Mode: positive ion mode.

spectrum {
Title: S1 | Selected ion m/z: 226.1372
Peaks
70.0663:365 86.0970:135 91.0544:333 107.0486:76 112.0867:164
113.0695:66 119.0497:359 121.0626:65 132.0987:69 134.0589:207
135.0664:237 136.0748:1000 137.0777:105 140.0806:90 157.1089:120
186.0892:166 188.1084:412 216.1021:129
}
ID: By mass alone: 91.0544 C7H7+, 86.0970 C5H12N+. Possible markers: 91.0544 (benzyl or tropylium). Observed at 1.5 min.

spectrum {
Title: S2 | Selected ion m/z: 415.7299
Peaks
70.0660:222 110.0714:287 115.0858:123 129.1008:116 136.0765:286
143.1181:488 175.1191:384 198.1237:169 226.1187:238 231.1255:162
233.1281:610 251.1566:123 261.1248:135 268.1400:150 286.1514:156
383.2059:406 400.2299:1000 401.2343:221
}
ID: By mass alone: 143.1181 C7H15N2O+, 136.0765 C8H10NO+, 115.0858 C5H11N2O+, 70.0660 C4H8N+. Possible markers: 136.0765 (tyrosine immonium), 70.0660 (proline immonium). Observed at 2.9 min.

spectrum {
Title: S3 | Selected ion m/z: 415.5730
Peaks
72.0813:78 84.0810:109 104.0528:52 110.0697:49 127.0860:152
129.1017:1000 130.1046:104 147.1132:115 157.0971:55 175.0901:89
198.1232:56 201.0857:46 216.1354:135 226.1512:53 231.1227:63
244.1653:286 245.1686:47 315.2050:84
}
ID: By mass alone: 84.0810 C5H10N+, 72.0813 C4H10N+. Observed at 1.7 min.

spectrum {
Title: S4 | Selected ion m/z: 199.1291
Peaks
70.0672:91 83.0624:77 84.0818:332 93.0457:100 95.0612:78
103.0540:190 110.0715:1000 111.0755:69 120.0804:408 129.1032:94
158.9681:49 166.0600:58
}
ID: By mass alone: 95.0612 C5H7N2+, 84.0818 C5H10N+. Possible markers: 84.0818 (lysine or pipecolate immonium). Observed at 2.8 min.

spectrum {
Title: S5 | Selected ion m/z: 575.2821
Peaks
120.0805:221 [C8H10N+] 126.0554:103 [C6H8NO2+] 195.1114:115 217.0821:139 217.1317:574
226.1161:285 235.1170:148 [C10H19O6+] 245.1285:462 [C14H17N2O2+] 266.1231:109 314.1358:130
314.1728:462 331.1608:565 [C13H23N4O6+] 332.1703:110 363.1793:227 419.7178:121
428.2145:1000 [C18H30N5O7+] 429.2165:225 575.2852:339 [precursor]
}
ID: [M+H]+ of C27H38N6O8; probably NC(=O)CCC(NC(=O)C1CCCN1C(=O)C1CCCN1C(=O)C(N)Cc1ccccc1)C(=O)NC(CO)C(=O)O or a near isomer. Estimated probability 0.73. Observed at 2.8 min.
Chance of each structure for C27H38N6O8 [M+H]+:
- NC(=O)CCC(NC(=O)C1CCCN1C(=O)C1CCCN1C(=O)C(N)Cc1ccccc1)C(=O)NC(CO)C(=O)O (0.73)
- none of these (0.27)

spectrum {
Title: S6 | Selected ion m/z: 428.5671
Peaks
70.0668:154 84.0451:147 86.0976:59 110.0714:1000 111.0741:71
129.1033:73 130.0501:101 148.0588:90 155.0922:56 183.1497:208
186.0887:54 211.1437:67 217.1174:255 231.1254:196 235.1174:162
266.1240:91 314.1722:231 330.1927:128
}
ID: By mass alone: 155.0922 C6H11N4O+, 130.0501 C5H8NO3+, 84.0451 C4H6NO+. Observed at 1.6 min.

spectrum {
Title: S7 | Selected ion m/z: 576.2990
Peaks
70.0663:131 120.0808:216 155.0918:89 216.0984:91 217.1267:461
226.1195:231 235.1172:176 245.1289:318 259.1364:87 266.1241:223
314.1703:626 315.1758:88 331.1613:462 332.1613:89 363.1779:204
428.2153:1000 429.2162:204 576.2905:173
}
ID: By mass alone: 120.0808 C8H10N+. Possible markers: 120.0808 (phenylalanine immonium). Observed at 2.8 min.

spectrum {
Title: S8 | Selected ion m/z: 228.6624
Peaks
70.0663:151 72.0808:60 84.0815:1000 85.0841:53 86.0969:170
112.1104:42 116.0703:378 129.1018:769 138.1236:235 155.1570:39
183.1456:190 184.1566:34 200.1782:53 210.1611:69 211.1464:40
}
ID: Unknown. Observed at 2.0 min.

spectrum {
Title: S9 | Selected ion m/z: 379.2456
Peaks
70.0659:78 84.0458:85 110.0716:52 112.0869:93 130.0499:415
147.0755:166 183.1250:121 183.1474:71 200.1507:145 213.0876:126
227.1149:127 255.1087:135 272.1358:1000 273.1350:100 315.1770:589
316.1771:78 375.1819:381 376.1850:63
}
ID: By mass alone: 147.0755 C5H11N2O3+, 130.0499 C5H8NO3+, 70.0659 C4H8N+. Observed at 2.9 min.

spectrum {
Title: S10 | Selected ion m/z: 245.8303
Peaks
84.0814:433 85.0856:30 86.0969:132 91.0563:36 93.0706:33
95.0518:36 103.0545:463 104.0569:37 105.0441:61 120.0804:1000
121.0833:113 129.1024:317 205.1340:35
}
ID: Unassigned. Observed at 2.7 min.

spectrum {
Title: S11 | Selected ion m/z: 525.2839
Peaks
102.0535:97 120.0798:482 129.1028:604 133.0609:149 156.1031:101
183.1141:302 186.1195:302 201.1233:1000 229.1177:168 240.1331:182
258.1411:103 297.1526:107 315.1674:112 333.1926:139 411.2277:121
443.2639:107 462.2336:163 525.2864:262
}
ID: By mass alone: 129.1028 C6H13N2O+. Observed at 2.7 min.

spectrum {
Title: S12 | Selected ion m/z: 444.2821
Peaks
72.0831:213 86.0968:354 [C5H12N+] 133.0606:750 [C4H9N2O3+] 134.0597:47 [C8H8NO+] 171.1490:1000 [C9H19N2O+]
172.1515:109 183.1150:31 185.1653:140 [C10H21N2O+] 199.1441:641 [C10H19N2O2+] 200.1474:72
213.1573:74 214.1632:32 229.0942:33 229.1209:207 246.1462:402
247.1485:42 345.2086:31
}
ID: Tentatively CCC(C)C(NC(=O)C(NC(=O)C(N)C(C)C)C(C)C)C(=O)NC(CC(N)=O)C(=O)O or a related isomer (C20H37N5O6, [M+H]+). Estimated probability 0.51. Observed at 2.1 min.
Chance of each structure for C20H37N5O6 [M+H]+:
- CCC(C)C(NC(=O)C(NC(=O)C(N)C(C)C)C(C)C)C(=O)NC(CC(N)=O)C(=O)O (0.13)
- CC(C)CC(NC(=O)C(NC(=O)C(N)C(C)C)C(C)C)C(=O)NC(CC(N)=O)C(=O)O (in silico) (0.03)
- none of these (0.84)

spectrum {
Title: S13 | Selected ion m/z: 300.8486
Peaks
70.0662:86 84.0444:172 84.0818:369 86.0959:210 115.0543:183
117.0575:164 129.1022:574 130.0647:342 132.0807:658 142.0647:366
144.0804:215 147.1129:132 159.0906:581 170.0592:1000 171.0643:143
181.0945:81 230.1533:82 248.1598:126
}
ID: By mass alone: 86.0959 C5H12N+, 84.0818 C5H10N+, 84.0444 C4H6NO+, 70.0662 C4H8N+. Possible markers: 86.0959 (leucine or isoleucine immonium), 84.0818 (lysine or pipecolate immonium), 84.0444 (glutamate or glutamine fragment). Observed at 2.7 min.

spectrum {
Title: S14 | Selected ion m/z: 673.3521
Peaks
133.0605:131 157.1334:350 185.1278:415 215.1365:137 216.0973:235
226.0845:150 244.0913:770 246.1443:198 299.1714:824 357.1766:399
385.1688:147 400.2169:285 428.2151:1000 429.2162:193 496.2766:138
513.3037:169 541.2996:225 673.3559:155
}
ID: Not annotated. Observed at 3.0 min.

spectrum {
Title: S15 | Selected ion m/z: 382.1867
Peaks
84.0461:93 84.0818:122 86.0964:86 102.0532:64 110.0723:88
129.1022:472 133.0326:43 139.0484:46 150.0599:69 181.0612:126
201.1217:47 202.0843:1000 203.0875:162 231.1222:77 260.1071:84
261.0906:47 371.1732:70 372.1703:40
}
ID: By mass alone: 86.0964 C5H12N+, 84.0818 C5H10N+. Observed at 1.8 min.

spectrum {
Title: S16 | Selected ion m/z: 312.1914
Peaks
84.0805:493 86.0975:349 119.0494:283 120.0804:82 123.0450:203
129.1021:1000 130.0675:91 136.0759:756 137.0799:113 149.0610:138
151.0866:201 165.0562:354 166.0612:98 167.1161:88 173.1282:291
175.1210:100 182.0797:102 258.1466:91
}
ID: Ranked ion formulas (unconfirmed): C15H26N3O4+, score 0.36. By mass alone: 123.0450 C7H7O2+, 120.0804 C8H10N+, 84.0805 C5H10N+. Possible markers: 84.0805 (lysine or pipecolate immonium). Observed at 3.0 min.

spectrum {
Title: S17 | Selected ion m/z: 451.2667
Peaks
70.0671:61 112.0871:126 [C5H10N3+] 136.0761:187 [C8H10NO+] 157.1071:123 175.1195:62 [C6H15N4O2+]
233.1279:157 [C13H17N2O2+] 275.1490:426 [C14H19N4O2+] 276.1549:68 292.1769:78 [C14H22N5O2+] 295.1657:65 [C15H23N2O4+]
320.1700:71 [C15H22N5O3+] 321.1566:291 [C15H21N4O4+] 322.1620:56 338.1812:548 [C15H24N5O4+] 339.1844:95
434.2392:301 [C21H32N5O5+ (loss of NH3)] 435.2426:72 451.2659:1000 [precursor]
}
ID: Tentatively Arg-Tyr-Ile, CCC(C)C(NC(=O)C(Cc1ccc(O)cc1)NC(=O)C(N)CCCN=C(N)N)C(=O)O or a related isomer (C21H34N6O5, [M+H]+). Estimated probability 0.52. Observed at 1.5 min.

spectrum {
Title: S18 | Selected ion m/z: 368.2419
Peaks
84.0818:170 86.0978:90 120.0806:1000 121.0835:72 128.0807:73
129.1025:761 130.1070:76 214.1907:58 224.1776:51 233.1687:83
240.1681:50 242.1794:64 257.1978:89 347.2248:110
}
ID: By mass alone: 129.1025 C6H13N2O+, 120.0806 C8H10N+, 84.0818 C5H10N+. Possible markers: 120.0806 (phenylalanine immonium), 84.0818 (lysine or pipecolate immonium). Observed at 2.6 min.

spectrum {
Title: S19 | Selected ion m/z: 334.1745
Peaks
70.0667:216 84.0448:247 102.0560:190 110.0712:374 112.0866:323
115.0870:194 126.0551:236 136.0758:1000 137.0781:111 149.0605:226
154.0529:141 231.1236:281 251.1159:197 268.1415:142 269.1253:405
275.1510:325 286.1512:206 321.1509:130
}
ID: By mass alone: 115.0870 C5H11N2O+, 102.0560 C4H8NO2+, 84.0448 C4H6NO+. Possible markers: 84.0448 (glutamate or glutamine fragment). Observed at 2.8 min.

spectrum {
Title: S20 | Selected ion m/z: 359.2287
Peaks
72.0808:55 [C4H10N+] 83.0611:105 [C4H7N2+] 84.0454:163 [C4H6NO+] 86.0976:88 101.0715:154 [C4H9N2O+]
129.0668:92 [C5H9N2O2+] 132.1014:120 [C6H14NO2+] 138.0909:376 [C8H12NO+] 139.0878:40 155.1184:204 [C8H15N2O+]
165.1028:46 [C9H13N2O+] 182.1291:652 [C9H16N3O+] 183.1134:1000 [C9H15N2O2+] 184.1154:91 200.1384:234 [C9H18N3O2+]
210.1228:119 [C10H16N3O2+] 341.2200:90 [C16H29N4O4+ (loss of H2O)] 342.2186:49
}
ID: Tentatively Gln-Val-Leu, CC(C)CC(NC(=O)C(NC(=O)C(N)CCC(N)=O)C(C)C)C(=O)O or a related isomer (C16H30N4O5, [M+H]+). Estimated probability 0.52. Observed at 2.3 min.
Chance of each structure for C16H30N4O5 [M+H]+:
- Gln-Val-Leu, CC(C)CC(NC(=O)C(NC(=O)C(N)CCC(N)=O)C(C)C)C(=O)O (0.37)
- Gln-Val-Ile, CCC(C)C(NC(=O)C(NC(=O)C(N)CCC(N)=O)C(C)C)C(=O)O (0.11)
- none of these (0.52)

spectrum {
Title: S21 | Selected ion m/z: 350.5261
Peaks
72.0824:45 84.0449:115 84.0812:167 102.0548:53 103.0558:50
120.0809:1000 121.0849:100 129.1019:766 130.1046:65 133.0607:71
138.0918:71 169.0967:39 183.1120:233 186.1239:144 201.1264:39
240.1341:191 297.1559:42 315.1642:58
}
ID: By mass alone: 138.0918 C8H12NO+, 120.0809 C8H10N+, 102.0548 C4H8NO2+, 84.0812 C5H10N+, 84.0449 C4H6NO+. Possible markers: 120.0809 (phenylalanine immonium), 84.0812 (lysine or pipecolate immonium). Observed at 2.7 min.

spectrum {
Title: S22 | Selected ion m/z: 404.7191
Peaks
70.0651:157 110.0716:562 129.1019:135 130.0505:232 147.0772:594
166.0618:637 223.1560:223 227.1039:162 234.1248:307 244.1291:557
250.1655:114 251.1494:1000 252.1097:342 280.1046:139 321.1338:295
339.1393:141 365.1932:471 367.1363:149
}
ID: By mass alone: 130.0505 C5H8NO3+, 70.0651 C4H8N+. Possible markers: 70.0651 (proline immonium). Observed at 2.5 min.

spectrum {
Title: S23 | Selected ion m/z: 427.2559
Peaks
70.0656:120 [C4H8N+] 84.0450:99 [C4H6NO+] 86.0975:68 101.0711:65 [C4H9N2O+] 110.0712:1000 [C5H8N3+]
111.0742:65 130.0477:90 155.0905:75 183.1504:222 211.1427:78 [C11H19N2O2+]
217.1174:458 [C9H17N2O4+] 218.1210:87 231.1259:170 [C14H17NO2+•] 235.1192:126 [C11H15N4O2+] 266.1249:94
314.1705:227 [C14H24N3O5+] 330.1901:152 [C16H28NO6+ (loss of C4H7N3)] 356.1455:64
}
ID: Ion C20H35N4O6+, likely [M+H]+ of C20H34N4O6; structure open. This scan alone may not settle the call. Estimated probability 0.72. Observed at 1.6 min.
Chance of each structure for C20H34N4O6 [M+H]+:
- CC(C)CC(N)C(=O)N1CCCC1C(=O)N1CCCC1C(=O)NC(C(=O)O)C(C)O (in silico) (0.09)
- CCC(C)C(N)C(=O)N1CCCC1C(=O)N1CCCC1C(=O)NC(C(=O)O)C(C)O (in silico) (0.05)
- none of these (0.86)

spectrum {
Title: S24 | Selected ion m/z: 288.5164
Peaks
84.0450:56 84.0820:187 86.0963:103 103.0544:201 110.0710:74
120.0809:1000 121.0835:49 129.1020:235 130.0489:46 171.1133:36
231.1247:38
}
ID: By mass alone: 86.0963 C5H12N+, 84.0450 C4H6NO+. Observed at 2.8 min.

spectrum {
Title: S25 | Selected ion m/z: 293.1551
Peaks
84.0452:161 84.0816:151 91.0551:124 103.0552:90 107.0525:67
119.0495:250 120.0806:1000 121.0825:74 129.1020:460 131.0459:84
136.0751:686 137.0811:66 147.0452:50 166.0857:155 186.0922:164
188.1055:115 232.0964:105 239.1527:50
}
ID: By mass alone: 103.0552 C8H7+, 91.0551 C7H7+, 84.0816 C5H10N+, 84.0452 C4H6NO+. Possible markers: 84.0816 (lysine or pipecolate immonium), 84.0452 (glutamate or glutamine fragment). Observed at 1.5 min.

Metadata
Source given for the study: food metagenome
Instrument: maXis
Extract: ethanol-water
Method: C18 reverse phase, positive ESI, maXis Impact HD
Material: food
Study: GFOP - Food - Plate1-26;28
